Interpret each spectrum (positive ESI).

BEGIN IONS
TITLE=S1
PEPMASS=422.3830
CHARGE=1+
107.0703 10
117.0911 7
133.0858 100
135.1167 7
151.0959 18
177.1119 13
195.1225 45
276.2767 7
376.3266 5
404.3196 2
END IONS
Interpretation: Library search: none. No confident formula. Fragments with one fitting formula: 135.1167 C10H15+, 133.0858 C6H13O3+, 117.0911 C6H13O2+, 107.0703 C4H11O3+. Possible markers: 133.0858 (polyethylene glycol unit). Eluted at 419 s.

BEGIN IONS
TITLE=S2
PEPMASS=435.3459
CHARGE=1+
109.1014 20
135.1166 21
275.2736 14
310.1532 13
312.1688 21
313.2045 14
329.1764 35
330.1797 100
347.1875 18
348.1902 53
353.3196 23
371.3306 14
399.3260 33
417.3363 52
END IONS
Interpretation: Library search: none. No confident formula. Fragments with one fitting formula: 135.1166 C10H15+, 109.1014 C8H13+. Eluted at 416 s.

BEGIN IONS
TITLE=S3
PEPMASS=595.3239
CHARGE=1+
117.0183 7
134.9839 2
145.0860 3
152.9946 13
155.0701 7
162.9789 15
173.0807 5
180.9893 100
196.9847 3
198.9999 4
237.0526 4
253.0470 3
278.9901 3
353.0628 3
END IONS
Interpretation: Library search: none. No confident formula. Fragments with one fitting formula: 155.0701 C8H11O3+, 117.0183 C4H5O4+. Eluted at 412 s.

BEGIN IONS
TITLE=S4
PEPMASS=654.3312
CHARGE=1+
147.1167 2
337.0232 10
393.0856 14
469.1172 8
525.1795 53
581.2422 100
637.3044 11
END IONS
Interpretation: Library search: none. No confident formula. Eluted at 410 s.

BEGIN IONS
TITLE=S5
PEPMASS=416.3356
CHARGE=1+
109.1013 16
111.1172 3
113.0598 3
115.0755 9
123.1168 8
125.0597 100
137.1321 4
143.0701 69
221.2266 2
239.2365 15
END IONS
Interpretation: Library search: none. No confident formula. Fragments with one fitting formula: 143.0701 C7H11O3+, 125.0597 C7H9O2+, 123.1168 C9H15+, 115.0755 C6H11O2+, 109.1013 C8H13+. Eluted at 421 s.

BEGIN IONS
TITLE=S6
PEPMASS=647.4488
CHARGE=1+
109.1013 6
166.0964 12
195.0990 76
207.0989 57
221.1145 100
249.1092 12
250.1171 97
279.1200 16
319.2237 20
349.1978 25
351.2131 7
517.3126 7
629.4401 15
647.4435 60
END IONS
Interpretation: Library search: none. No confident formula. Fragments with one fitting formula: 109.1013 C8H13+. Eluted at 417 s.

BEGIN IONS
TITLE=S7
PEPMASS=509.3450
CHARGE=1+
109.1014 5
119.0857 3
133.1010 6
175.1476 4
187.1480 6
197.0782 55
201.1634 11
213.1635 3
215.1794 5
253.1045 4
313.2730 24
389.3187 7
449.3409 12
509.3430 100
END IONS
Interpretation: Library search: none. No confident formula. Fragments with one fitting formula: 133.1010 C10H13+, 119.0857 C9H11+, 109.1014 C8H13+. Eluted at 415 s.

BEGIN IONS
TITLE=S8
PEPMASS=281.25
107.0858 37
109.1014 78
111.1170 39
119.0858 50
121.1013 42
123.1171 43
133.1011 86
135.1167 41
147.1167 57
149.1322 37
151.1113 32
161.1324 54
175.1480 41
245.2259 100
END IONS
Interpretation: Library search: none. No confident formula. Eluted at 410 s.

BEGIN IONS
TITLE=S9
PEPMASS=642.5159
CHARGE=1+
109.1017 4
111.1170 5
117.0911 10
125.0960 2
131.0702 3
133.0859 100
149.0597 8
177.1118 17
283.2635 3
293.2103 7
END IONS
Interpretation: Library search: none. No confident formula. Fragments with one fitting formula: 133.0859 C6H13O3+, 117.0911 C6H13O2+. Possible markers: 133.0859 (polyethylene glycol unit). Eluted at 411 s.

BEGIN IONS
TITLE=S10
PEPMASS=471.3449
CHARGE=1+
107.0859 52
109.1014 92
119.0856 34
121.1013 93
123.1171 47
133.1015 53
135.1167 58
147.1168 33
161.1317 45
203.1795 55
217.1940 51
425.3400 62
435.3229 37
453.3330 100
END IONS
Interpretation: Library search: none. No confident formula. Fragments with one fitting formula: 147.1168 C11H15+, 135.1167 C10H15+, 133.1015 C10H13+, 123.1171 C9H15+, 119.0856 C9H11+, 109.1014 C8H13+, 107.0859 C8H11+. Eluted at 420 s.

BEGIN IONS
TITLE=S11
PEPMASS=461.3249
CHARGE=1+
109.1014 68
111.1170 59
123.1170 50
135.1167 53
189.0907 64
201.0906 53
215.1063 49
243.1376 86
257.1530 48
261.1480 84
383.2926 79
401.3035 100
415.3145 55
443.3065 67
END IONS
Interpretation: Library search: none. No confident formula. Fragments with one fitting formula: 135.1167 C10H15+, 123.1170 C9H15+, 111.1170 C8H15+, 109.1014 C8H13+. Eluted at 416 s.

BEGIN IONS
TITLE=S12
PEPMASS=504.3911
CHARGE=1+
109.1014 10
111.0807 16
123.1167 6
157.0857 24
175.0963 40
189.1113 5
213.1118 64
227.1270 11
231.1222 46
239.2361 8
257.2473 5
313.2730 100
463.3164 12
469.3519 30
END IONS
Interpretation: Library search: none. No confident formula. Fragments with one fitting formula: 157.0857 C8H13O3+, 123.1167 C9H15+, 111.0807 C7H11O+, 109.1014 C8H13+. Eluted at 416 s.

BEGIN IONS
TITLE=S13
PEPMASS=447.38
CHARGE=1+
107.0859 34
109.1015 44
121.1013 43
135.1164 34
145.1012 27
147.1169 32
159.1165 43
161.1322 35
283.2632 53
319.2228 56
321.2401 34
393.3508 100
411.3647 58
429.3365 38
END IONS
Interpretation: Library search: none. No confident formula. Fragments with one fitting formula: 161.1322 C12H17+, 159.1165 C12H15+, 147.1169 C11H15+, 145.1012 C11H13+, 135.1164 C10H15+, 109.1015 C8H13+, 107.0859 C8H11+. Eluted at 413 s.

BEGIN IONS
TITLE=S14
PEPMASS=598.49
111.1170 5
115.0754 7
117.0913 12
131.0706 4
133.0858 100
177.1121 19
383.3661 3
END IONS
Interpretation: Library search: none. No confident formula. Fragments with one fitting formula: 133.0858 C6H13O3+, 117.0913 C6H13O2+, 115.0754 C6H11O2+, 111.1170 C8H15+. Possible markers: 133.0858 (polyethylene glycol unit). Eluted at 413 s.

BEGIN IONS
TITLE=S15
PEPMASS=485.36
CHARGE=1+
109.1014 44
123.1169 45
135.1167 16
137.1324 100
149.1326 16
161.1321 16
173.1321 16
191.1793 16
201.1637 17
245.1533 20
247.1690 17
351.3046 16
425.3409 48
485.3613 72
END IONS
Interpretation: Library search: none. No confident formula. Fragments with one fitting formula: 173.1321 C13H17+, 161.1321 C12H17+, 149.1326 C11H17+, 137.1324 C10H17+, 135.1167 C10H15+, 123.1169 C9H15+, 109.1014 C8H13+. Eluted at 413 s.

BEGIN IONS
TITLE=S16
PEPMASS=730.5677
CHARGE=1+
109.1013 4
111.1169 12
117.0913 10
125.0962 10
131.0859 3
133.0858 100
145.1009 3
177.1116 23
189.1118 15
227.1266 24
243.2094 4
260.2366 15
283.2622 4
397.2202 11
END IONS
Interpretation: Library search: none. No confident formula. Fragments with one fitting formula: 133.0858 C6H13O3+, 125.0962 C8H13O+, 117.0913 C6H13O2+, 111.1169 C8H15+. Possible markers: 133.0858 (polyethylene glycol unit). Eluted at 410 s.

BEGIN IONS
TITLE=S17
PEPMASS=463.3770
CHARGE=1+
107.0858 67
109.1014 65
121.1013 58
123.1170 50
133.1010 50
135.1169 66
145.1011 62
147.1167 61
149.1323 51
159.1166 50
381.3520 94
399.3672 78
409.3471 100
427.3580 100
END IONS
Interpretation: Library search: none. No confident formula. Fragments with one fitting formula: 159.1166 C12H15+, 149.1323 C11H17+, 147.1167 C11H15+, 145.1011 C11H13+, 135.1169 C10H15+, 133.1010 C10H13+, 123.1170 C9H15+, 109.1014 C8H13+, 107.0858 C8H11+. Eluted at 415 s.

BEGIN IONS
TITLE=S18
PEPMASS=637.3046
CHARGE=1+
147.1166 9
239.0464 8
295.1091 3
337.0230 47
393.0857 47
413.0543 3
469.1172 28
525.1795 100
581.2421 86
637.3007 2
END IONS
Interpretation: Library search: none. No confident formula. Fragments with one fitting formula: 147.1166 C11H15+. Eluted at 410 s.

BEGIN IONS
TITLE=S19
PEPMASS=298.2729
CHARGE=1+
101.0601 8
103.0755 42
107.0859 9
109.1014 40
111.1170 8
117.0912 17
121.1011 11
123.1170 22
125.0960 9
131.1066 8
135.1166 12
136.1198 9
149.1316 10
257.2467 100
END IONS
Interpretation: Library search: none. No confident formula. Fragments with one fitting formula: 131.1066 C7H15O2+, 125.0960 C8H13O+, 123.1170 C9H15+, 117.0912 C6H13O2+, 111.1170 C8H15+, 109.1014 C8H13+, 103.0755 C5H11O2+, 101.0601 C5H9O2+. Eluted at 415 s.

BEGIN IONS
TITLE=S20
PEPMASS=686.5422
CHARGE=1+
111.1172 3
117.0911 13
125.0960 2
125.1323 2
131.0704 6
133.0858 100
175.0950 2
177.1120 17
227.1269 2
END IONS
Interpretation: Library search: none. No confident formula. Fragments with one fitting formula: 133.0858 C6H13O3+, 131.0704 C6H11O3+, 117.0911 C6H13O2+. Possible markers: 133.0858 (polyethylene glycol unit). Eluted at 411 s.

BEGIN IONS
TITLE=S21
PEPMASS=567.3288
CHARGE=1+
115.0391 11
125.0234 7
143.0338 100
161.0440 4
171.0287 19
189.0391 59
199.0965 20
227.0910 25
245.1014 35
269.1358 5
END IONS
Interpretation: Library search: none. No confident formula. Fragments with one fitting formula: 171.0287 C7H7O5+, 143.0338 C6H7O4+, 125.0234 C6H5O3+, 115.0391 C5H7O3+. Eluted at 412 s.

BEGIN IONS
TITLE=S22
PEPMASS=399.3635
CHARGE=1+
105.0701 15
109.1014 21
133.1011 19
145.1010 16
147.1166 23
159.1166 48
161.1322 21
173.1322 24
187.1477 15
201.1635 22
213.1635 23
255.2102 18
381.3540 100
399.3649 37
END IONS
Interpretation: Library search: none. No confident formula. Fragments with one fitting formula: 173.1322 C13H17+, 161.1322 C12H17+, 159.1166 C12H15+, 147.1166 C11H15+, 145.1010 C11H13+, 133.1011 C10H13+, 109.1014 C8H13+, 105.0701 C8H9+. Eluted at 411 s.

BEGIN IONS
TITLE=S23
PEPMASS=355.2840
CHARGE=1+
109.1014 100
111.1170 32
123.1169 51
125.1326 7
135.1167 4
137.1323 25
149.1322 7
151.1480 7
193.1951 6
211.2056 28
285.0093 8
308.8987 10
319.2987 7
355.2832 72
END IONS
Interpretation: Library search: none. No confident formula. Fragments with one fitting formula: 151.1480 C11H19+, 149.1322 C11H17+, 137.1323 C10H17+, 125.1326 C9H17+, 123.1169 C9H15+, 111.1170 C8H15+, 109.1014 C8H13+. Eluted at 418 s.

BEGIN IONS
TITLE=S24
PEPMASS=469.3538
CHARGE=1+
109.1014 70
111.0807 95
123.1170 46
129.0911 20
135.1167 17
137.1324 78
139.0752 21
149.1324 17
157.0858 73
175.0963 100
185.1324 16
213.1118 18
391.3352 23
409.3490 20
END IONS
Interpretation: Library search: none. No confident formula. Fragments with one fitting formula: 157.0858 C8H13O3+, 149.1324 C11H17+, 137.1324 C10H17+, 135.1167 C10H15+, 129.0911 C7H13O2+, 123.1170 C9H15+, 111.0807 C7H11O+, 109.1014 C8H13+. Eluted at 420 s.

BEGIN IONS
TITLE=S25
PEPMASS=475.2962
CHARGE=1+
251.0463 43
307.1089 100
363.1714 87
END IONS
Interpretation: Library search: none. No confident formula. Eluted at 411 s.

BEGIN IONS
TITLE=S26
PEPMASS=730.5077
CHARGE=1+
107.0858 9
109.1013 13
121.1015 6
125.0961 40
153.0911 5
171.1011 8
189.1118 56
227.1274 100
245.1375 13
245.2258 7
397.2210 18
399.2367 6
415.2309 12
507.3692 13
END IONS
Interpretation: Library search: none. No confident formula. Fragments with one fitting formula: 171.1011 C9H15O3+, 153.0911 C9H13O2+, 125.0961 C8H13O+, 109.1013 C8H13+, 107.0858 C8H11+. Eluted at 417 s.

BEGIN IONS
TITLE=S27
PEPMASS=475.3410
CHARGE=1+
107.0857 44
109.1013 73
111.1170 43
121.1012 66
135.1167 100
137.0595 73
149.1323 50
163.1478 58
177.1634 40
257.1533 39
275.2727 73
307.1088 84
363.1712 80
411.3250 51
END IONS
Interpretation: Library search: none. No confident formula. Fragments with one fitting formula: 163.1478 C12H19+, 149.1323 C11H17+, 135.1167 C10H15+, 111.1170 C8H15+, 109.1013 C8H13+, 107.0857 C8H11+. Eluted at 418 s.

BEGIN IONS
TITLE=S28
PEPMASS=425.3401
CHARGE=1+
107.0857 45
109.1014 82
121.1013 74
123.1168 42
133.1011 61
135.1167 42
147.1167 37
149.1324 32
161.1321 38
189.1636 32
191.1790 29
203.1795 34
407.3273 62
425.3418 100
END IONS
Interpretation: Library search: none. No confident formula. Fragments with one fitting formula: 161.1321 C12H17+, 149.1324 C11H17+, 147.1167 C11H15+, 135.1167 C10H15+, 133.1011 C10H13+, 123.1168 C9H15+, 109.1014 C8H13+, 107.0857 C8H11+. Eluted at 416 s.

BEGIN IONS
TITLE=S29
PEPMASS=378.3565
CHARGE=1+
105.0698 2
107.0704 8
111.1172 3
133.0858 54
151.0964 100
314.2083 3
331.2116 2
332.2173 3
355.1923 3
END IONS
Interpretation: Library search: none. No confident formula. Fragments with one fitting formula: 151.0964 C6H15O4+, 133.0858 C6H13O3+, 107.0704 C4H11O3+. Possible markers: 133.0858 (polyethylene glycol unit). Eluted at 419 s.

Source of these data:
Organisms in the study include: Homo sapiens, Felis catus
MS platform: qExactive
Study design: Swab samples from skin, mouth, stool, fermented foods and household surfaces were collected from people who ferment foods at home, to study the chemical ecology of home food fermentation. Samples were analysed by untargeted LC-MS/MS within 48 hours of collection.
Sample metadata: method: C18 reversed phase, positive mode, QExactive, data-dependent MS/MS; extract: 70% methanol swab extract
Dataset: Fermentation Festival Samples GNPS
